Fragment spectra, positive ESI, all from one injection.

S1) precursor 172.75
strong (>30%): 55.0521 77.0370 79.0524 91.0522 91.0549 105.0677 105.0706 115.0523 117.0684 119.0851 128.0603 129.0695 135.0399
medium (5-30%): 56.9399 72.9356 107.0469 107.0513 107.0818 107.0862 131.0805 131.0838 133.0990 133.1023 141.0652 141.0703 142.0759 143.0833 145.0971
No confident match or formula. Retention 21.2 min.

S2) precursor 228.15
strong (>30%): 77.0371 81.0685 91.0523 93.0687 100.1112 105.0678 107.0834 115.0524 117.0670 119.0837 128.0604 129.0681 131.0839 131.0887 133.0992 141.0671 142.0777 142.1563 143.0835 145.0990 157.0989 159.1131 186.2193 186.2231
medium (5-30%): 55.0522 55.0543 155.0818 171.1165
By mass alone: 171.1165 C13H15+, 55.0543 C4H7+. Retention 21.1 min.

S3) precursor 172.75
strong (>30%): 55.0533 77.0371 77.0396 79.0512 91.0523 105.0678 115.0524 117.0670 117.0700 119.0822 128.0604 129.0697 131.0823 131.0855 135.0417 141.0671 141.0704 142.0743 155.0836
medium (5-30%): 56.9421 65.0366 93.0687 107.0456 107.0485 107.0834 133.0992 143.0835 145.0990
No confident match or formula. Retention 21.1 min.

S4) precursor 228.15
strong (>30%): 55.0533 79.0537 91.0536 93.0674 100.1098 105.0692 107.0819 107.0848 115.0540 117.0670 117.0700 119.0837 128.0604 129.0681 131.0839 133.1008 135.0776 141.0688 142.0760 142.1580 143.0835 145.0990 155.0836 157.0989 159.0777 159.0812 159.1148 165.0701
By mass alone: 117.0700 C9H9+, 115.0540 C9H7+, 107.0819 C3H11N2O2+. Retention 21.2 min.

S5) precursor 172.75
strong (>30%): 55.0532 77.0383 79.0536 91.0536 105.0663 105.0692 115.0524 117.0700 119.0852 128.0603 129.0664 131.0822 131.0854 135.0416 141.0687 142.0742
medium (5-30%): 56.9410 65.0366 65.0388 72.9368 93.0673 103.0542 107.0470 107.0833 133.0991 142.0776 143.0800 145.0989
Unassigned. Retention 21.2 min.

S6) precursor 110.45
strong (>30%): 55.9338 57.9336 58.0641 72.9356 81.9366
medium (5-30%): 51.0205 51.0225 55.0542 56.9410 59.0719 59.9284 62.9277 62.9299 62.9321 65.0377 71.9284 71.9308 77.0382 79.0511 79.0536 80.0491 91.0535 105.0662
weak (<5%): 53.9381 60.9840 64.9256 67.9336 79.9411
No confident match or formula. Retention 21.2 min.

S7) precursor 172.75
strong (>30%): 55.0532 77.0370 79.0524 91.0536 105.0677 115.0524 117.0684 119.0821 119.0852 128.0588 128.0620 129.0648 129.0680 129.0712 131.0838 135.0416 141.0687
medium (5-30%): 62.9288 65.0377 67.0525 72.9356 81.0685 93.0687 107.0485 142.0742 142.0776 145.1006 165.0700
No confident match or formula. Retention 21.2 min.

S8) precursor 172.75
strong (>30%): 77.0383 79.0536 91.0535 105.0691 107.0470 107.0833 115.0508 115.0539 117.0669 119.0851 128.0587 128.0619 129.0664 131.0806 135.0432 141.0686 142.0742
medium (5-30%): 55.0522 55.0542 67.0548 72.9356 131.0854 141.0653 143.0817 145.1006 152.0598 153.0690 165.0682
Unassigned. Retention 21.2 min.

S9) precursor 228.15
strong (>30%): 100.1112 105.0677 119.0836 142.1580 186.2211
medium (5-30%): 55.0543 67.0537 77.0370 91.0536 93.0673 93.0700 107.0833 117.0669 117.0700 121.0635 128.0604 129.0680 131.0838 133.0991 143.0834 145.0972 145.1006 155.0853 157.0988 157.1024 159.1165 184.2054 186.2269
By mass alone: 159.1165 C12H15+, 155.0853 C12H11+, 117.0700 C9H9+, 93.0700 C7H9+, 55.0543 C4H7+. Retention 21.1 min.

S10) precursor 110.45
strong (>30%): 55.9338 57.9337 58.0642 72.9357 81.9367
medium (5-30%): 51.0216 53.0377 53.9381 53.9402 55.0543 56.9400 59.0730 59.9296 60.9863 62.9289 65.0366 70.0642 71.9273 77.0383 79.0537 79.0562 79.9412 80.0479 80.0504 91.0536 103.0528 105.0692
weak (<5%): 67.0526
No annotation. Retention 21.2 min.

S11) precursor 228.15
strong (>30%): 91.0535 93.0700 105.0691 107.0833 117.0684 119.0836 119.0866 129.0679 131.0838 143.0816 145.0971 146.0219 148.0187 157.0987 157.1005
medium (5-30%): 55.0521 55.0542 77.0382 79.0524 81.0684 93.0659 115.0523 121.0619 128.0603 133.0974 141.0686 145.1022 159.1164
By mass alone: 93.0700 C7H9+, 77.0382 C6H5+, 55.0542 C4H7+. Retention 21.2 min.

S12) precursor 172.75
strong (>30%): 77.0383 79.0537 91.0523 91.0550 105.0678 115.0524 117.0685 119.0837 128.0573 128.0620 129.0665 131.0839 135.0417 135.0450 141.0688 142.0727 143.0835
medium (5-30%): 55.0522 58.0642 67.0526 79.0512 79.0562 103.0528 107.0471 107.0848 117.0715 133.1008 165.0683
No confident match or formula. Retention 21.2 min.

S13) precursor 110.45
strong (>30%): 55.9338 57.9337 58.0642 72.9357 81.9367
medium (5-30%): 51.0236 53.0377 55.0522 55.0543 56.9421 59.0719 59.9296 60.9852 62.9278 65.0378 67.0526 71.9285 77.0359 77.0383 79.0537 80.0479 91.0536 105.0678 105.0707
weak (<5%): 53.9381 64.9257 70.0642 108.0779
No confident match or formula. Retention 21.1 min.

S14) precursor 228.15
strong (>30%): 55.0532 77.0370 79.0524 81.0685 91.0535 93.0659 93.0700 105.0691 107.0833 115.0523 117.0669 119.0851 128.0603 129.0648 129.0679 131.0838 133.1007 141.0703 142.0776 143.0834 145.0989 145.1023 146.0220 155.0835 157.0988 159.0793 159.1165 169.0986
By mass alone: 141.0703 C11H9+, 93.0700 C7H9+. Retention 21.2 min.

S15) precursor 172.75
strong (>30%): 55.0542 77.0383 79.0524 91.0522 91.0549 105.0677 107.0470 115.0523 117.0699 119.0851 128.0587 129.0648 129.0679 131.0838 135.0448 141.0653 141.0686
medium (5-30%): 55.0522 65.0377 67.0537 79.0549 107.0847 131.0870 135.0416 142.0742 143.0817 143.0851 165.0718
No confident match or formula. Retention 21.2 min.

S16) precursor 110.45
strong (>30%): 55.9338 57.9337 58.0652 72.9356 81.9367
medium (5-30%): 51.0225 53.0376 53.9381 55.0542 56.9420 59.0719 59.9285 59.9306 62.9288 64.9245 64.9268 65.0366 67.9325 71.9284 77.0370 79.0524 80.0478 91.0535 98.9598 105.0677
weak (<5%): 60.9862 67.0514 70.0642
No confident match or formula. Retention 21.2 min.

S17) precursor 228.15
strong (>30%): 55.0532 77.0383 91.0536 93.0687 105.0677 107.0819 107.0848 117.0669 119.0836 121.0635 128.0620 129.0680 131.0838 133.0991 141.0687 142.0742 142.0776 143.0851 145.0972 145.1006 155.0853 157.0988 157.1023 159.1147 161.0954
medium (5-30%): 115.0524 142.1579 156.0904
By mass alone: 155.0853 C12H11+, 107.0819 C3H11N2O2+, 77.0383 C6H5+. Retention 21.2 min.

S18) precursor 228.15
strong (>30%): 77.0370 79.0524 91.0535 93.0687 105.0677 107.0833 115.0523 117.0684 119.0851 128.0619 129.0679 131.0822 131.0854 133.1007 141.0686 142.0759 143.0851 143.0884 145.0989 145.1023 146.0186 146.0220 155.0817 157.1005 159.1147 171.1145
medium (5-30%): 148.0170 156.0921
By mass alone: 131.0854 C10H11+. Retention 21.2 min.

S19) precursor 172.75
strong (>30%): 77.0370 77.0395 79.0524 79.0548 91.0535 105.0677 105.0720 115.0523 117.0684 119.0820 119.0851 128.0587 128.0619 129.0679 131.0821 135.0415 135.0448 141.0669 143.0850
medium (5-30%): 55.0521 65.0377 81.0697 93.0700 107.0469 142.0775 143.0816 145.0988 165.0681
Unassigned. Retention 21.2 min.

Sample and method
Study organism: Water
Preparation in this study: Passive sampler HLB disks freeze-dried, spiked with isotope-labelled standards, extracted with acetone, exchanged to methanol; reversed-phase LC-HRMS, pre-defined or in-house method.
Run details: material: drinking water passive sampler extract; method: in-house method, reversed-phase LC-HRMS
